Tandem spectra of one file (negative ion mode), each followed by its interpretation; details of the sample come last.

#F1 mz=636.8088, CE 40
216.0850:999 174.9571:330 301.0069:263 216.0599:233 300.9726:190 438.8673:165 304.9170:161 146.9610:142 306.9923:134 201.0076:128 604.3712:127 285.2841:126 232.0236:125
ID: Likely inorganic or metal-containing ion. A better scan would help confirm this. Confidence 0.78. RT 11.7 min.

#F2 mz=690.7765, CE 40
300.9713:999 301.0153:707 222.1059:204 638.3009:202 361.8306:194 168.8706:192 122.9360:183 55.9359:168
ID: Likely inorganic or metal-containing ion. Confidence 0.65. The spectrum may be mixed. RT 11.7 min.

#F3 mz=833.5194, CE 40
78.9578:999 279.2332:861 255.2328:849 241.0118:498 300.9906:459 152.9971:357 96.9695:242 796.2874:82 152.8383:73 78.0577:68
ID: Ion C43H78O13P-, likely [M-H]- of C43H79O13P; structure open. RT 11.7 min.

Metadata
Source: Triticum aestivum
MS platform: Thermo Q Exactive HF-X Orbitrap
Study design: Two high-quality wheat cultivars with different processing quality were compared by untargeted metabolomics of mature grains. The design compares cultivar ZM7698 with ZM22 (the control), with six replicates each, in positive and negative ionisation modes.
Material: grain
Extract: 80% methanol
Strain: Zhoumai 22
Method: negative polarity, C18
This injection: sample source: wheat grains
Dataset: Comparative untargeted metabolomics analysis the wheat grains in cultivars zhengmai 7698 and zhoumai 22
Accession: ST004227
